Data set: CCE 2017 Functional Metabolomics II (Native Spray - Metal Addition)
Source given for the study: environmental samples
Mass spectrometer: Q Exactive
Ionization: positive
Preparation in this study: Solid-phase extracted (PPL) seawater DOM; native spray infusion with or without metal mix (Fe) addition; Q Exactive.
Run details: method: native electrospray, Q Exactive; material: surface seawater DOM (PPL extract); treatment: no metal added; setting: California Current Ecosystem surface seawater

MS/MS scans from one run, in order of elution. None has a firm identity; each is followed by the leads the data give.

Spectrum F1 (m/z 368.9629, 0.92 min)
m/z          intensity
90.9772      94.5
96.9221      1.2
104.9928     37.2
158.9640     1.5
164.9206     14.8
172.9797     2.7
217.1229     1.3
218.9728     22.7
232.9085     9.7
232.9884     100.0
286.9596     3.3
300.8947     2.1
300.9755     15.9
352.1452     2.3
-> Reads as inorganic or metal-containing ion. Estimated probability 0.80.

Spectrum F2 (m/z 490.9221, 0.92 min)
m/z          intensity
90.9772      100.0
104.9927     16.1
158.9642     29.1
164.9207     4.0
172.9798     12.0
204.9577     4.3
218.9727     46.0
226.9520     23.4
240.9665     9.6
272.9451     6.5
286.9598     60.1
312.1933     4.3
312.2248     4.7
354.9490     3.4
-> Reads as inorganic or metal-containing ion. Estimated probability 0.80.

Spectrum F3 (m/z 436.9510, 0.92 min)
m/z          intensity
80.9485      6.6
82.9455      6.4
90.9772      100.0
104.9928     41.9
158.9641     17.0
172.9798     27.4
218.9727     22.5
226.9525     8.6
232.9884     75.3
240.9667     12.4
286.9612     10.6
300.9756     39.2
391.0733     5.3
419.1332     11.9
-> Reads as inorganic or metal-containing ion. Estimated probability 0.80.

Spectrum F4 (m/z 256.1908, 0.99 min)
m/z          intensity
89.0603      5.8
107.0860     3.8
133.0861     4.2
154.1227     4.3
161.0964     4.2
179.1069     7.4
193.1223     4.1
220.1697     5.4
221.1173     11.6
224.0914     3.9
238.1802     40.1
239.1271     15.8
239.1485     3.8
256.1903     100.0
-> Best ion formula, uncertain: C14H26NO3+. Estimated probability 0.67.
Peak assignments: 107.0860 = C8H11+; 154.1227 = C9H16NO+; 161.0964 = C11H13O+; 179.1069 = C11H15O2+; 193.1223 = C12H17O2+; 220.1697 = C14H22NO+; 238.1802 = C14H24NO2+; 256.1903 = C14H26NO3+ (precursor)

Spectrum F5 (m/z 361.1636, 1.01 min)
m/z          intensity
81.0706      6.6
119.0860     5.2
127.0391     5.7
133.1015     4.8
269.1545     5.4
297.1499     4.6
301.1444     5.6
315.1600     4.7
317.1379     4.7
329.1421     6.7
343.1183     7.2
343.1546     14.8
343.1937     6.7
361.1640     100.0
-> Best ion formula, uncertain: C20H25O6+. Estimated probability 0.55.
Peak assignments: 81.0706 = C6H9+; 119.0860 = C9H11+; 127.0391 = C6H7O3+; 133.1015 = C10H13+; 269.1545 = C18H21O2+; 297.1499 = C19H21O3+; 301.1444 = C18H21O4+; 315.1600 = C19H23O4+; 343.1546 = C20H23O5+; 361.1640 = C20H25O6+ (precursor)

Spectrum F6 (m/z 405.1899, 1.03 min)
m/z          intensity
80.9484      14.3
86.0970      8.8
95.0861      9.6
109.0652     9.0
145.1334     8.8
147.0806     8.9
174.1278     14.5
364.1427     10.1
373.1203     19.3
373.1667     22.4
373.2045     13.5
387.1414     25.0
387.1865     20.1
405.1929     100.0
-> Fragments with one fitting formula: 174.1278 C12H16N+, 109.0652 C7H9O+, 95.0861 C7H11+, 86.0970 C5H12N+. Possible markers: 86.0970 (leucine or isoleucine immonium).

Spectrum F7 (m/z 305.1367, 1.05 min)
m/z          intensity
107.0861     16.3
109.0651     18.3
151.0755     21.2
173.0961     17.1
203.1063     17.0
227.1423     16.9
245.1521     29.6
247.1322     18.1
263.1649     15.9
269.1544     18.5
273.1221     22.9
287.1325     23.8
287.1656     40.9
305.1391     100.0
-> Mass differences fit C5H8O4 to 173.0961. Fragments with one fitting formula: 109.0651 C7H9O+, 107.0861 C8H11+.

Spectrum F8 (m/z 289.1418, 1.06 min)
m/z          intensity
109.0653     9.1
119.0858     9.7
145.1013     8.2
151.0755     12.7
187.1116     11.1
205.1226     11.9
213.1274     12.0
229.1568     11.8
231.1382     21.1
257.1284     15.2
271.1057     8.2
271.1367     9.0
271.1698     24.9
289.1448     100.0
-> Fragments with one fitting formula: 145.1013 C11H13+, 119.0858 C9H11+, 109.0653 C7H9O+.

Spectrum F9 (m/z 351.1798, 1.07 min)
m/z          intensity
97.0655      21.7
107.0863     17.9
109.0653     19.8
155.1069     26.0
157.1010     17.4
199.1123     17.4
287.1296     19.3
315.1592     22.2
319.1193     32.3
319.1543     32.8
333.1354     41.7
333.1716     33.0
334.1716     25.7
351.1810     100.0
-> Best ion formula, uncertain: C19H27O6+. Estimated probability 0.85.
Chance of each structure for C19H26O6 [M+H]+: 0.05 C=C1C(=O)OC2CC(C)C3C(O)CC(=O)C3(C)C(OC(=O)C(C)C)C12; 0.04 C=C(C)C(=O)OC1C(O)C2OC3C=C(C)CCC3(CO)C1(C)C21CO1; 0.04 eurycomalide A, CC1CC(O)C(O)C2(C)C1=CC(=O)C1(C)C3C(=O)OC(C3C)C(O)C21; 0.87 not listed
Peak assignments: 97.0655 = C6H9O+; 107.0863 = C8H11+; 109.0653 = C7H9O+; 155.1069 = C9H15O2+; 157.1010 = C12H13+; 199.1123 = C14H15O+; 287.1296 = C17H19O4+; 315.1592 = C19H23O4+; 319.1543 = C18H23O5+; 333.1716 = C19H25O5+; 351.1810 = C19H27O6+ (precursor)

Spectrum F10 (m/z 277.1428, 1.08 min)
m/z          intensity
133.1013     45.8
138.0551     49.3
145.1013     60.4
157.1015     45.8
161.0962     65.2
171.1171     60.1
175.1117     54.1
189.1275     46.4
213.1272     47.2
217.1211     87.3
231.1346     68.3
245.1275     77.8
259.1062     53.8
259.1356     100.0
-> Best ion formula, uncertain: C16H21O4+. Estimated probability 0.80.
Peak assignments: 133.1013 = C10H13+; 145.1013 = C11H13+; 157.1015 = C12H13+; 161.0962 = C11H13O+; 171.1171 = C13H15+; 175.1117 = C12H15O+; 189.1275 = C13H17O+; 213.1272 = C15H17O+

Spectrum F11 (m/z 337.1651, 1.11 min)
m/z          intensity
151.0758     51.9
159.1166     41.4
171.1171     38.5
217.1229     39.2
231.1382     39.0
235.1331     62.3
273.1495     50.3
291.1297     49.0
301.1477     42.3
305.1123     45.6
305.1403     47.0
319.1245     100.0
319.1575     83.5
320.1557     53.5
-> The ion is C18H25O6+. Estimated probability 1.00.
Peak assignments: 151.0758 = C9H11O2+; 159.1166 = C12H15+; 171.1171 = C13H15+; 217.1229 = C14H17O2+; 231.1382 = C15H19O2+; 235.1331 = C14H19O3+; 273.1495 = C17H21O3+; 305.1403 = C17H21O5+

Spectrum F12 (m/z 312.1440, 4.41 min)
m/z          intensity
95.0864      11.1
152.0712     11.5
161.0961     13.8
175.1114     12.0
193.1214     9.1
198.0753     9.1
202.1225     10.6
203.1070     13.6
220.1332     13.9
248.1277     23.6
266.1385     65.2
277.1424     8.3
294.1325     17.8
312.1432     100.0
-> Mass differences fit CH2O2 to 266.1385, CH2O2 + H2O to 248.1277. Fragments with one fitting formula: 152.0712 C8H10NO2+, 95.0864 C7H11+.

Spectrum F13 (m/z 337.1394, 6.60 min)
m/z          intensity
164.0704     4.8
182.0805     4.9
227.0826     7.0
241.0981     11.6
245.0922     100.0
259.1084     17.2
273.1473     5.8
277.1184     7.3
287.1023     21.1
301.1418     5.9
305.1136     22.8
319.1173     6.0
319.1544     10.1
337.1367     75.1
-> Mass differences fit CH4O to 305.1136. Ranked ion formulas (unconfirmed): C16H21N2O6+ 0.39.

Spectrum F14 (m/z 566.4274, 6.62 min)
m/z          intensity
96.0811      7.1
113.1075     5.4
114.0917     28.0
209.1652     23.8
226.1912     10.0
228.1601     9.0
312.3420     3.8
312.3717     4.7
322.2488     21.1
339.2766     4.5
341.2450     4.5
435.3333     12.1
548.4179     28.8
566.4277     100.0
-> [M+H]+ of C30H55N5O5; best candidate, uncertain: O=C1CCCCCNC(=O)CCCCCNC(=O)CCCCCNC(=O)CCCCCNC(=O)CCCCCN1. Estimated probability 0.57.
Chance of each structure for C30H55N5O5 [M+H]+: 0.57 O=C1CCCCCNC(=O)CCCCCNC(=O)CCCCCNC(=O)CCCCCNC(=O)CCCCCN1; 0.43 not listed
Peak assignments: 96.0811 = C6H10N+; 113.1075 = C6H13N2+; 114.0917 = C6H12NO+; 209.1652 = C12H21N2O+; 228.1601 = C12H22NO3+; 322.2488 = C18H32N3O2+; 339.2766 = C18H35N4O2+; 341.2450 = C18H33N2O4+; 435.3333 = C24H43N4O3+; 548.4179 = C30H54N5O4+; 566.4277 = C30H56N5O5+ (precursor)

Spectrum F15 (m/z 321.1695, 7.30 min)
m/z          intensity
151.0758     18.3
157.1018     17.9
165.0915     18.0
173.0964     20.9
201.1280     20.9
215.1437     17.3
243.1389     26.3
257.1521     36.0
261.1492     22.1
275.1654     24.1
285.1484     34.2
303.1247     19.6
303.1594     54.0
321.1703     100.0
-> Ion C18H25O5+, likely [M+H]+ of C18H24O5; structure open. Estimated probability 0.70.
Peak assignments: 151.0758 = C9H11O2+; 157.1018 = C12H13+; 165.0915 = C10H13O2+; 173.0964 = C12H13O+; 201.1280 = C14H17O+; 215.1437 = C15H19O+; 243.1389 = C16H19O2+; 261.1492 = C16H21O3+; 275.1654 = C17H23O3+; 303.1594 = C18H23O4+; 321.1703 = C18H25O5+ (precursor)
